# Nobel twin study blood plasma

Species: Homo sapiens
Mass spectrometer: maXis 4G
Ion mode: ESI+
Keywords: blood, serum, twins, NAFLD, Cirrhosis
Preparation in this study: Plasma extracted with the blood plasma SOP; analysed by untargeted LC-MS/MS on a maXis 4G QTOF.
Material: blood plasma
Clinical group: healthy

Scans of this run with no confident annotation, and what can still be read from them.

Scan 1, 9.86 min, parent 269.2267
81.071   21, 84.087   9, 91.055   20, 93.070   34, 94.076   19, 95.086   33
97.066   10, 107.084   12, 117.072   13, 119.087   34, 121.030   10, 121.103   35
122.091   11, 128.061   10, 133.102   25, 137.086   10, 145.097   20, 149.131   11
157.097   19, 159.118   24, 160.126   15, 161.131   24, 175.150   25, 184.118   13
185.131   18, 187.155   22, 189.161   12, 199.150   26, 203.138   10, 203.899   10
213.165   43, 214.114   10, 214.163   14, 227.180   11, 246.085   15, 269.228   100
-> Tentative composition C20H29+.

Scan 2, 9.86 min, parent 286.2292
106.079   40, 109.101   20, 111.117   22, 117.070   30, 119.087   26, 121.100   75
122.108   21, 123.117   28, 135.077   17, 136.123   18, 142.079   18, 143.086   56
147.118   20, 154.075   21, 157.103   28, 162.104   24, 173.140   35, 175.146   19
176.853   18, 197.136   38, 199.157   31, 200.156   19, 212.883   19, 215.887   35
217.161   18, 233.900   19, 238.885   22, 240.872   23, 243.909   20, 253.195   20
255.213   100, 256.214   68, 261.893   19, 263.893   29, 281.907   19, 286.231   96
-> Unknown.

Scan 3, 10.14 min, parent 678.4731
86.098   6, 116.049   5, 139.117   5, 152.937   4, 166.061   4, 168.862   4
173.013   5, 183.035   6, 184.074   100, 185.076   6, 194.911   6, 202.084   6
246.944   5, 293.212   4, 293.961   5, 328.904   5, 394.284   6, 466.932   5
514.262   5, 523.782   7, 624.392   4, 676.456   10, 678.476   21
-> Probably PC 27:1;O, C35H68NO9P, as [M+H]+.
Peak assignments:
678.476 C35H69NO9P+ (precursor)
293.212 C18H29O3+
202.084 C5H17NO5P+
184.074 C5H15NO4P+
116.049 C8H6N+

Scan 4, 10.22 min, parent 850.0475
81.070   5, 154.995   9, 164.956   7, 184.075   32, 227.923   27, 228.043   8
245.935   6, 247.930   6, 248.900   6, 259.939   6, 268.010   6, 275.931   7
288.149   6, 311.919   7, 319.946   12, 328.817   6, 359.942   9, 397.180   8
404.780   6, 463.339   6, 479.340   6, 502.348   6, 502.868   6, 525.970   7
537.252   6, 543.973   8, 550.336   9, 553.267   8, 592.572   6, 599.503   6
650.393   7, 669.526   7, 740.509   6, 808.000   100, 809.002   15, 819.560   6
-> Neutral losses: C3H6 to 808.000.

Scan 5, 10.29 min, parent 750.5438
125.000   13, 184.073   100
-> Tentative composition C43H77NO7P+.
Peak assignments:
184.073 C5H15NO4P+
125.000 C2H6O4P+

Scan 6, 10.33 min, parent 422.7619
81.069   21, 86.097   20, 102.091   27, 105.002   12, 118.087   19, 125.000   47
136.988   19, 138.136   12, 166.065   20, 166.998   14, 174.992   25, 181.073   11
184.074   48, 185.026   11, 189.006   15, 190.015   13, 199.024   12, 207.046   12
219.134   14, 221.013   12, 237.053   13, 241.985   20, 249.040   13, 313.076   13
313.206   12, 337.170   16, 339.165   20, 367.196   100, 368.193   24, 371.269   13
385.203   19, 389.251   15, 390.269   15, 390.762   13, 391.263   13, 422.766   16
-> Unassigned.

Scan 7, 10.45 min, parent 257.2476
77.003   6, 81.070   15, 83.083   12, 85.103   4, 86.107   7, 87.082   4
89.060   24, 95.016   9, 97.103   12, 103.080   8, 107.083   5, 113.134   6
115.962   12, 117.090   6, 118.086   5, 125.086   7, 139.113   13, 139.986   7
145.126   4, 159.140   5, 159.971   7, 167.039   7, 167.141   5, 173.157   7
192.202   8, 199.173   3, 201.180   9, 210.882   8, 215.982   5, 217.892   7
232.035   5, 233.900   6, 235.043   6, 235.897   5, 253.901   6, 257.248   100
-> The ion is C16H33O2+.

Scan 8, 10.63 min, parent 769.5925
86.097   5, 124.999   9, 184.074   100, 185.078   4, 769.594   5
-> Probably PC O-36:4, C44H82NO7P, as [M+H]+. The selected precursor is its M+1 isotope peak.

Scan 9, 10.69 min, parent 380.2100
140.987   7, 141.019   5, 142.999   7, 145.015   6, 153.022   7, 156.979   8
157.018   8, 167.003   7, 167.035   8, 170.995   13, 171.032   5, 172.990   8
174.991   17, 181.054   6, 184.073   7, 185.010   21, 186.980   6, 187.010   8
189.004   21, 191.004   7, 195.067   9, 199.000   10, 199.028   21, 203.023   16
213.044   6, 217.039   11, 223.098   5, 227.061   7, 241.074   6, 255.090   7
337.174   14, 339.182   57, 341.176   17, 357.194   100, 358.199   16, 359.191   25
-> Likely metal adduct ion.

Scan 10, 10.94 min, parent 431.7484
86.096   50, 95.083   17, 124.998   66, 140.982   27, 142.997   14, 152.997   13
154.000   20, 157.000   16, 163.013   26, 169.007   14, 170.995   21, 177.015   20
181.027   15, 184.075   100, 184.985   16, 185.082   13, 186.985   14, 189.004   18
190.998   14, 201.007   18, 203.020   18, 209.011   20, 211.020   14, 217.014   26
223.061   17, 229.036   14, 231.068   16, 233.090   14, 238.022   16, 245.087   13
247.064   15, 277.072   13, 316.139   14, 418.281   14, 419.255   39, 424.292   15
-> No annotation.

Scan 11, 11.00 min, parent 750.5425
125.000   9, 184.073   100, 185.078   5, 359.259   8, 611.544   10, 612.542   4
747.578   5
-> Tentative composition C43H77NO7P+. Class: Glycerophospholipids.
Peak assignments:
611.544 C41H71O3+ (loss of C2H6NO4P)
359.259 C23H35O3+
184.073 C5H15NO4P+
125.000 C2H6O4P+

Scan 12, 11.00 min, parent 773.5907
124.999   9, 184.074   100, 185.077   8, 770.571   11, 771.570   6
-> Tentative composition C43H83NO8P+.

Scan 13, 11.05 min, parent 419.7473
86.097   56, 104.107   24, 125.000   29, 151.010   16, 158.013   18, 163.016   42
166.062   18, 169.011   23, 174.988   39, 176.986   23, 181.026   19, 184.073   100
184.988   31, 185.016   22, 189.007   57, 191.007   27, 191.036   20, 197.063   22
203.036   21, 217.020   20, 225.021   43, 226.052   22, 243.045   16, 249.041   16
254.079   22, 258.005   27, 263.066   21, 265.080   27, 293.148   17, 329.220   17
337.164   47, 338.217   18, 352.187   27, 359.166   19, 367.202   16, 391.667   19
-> No annotation.

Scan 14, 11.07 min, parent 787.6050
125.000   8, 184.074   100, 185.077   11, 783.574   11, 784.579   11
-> The ion is C44H85NO8P+. The selected precursor is its M+1 isotope peak.

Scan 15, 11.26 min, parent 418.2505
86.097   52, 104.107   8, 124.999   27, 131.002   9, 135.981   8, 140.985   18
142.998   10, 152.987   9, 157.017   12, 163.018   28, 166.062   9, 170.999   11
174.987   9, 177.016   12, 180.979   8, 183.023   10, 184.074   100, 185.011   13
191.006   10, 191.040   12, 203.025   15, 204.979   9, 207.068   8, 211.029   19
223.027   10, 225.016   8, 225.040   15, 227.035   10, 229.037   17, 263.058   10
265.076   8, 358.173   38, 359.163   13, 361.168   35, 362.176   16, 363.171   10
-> Not annotated.

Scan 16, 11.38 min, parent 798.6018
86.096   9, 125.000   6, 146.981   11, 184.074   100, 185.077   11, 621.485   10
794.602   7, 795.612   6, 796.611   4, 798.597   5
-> Ion C45H85NO8P+, likely [M+H]+ of C45H84NO8P; structure open. Class: Glycerophospholipids.
Peak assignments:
798.597 C45H85NO8P+ (precursor)
621.485 C34H70O7P+ (loss of C11H15NO)
184.074 C5H15NO4P+
125.000 C2H6O4P+
86.096 C5H12N+
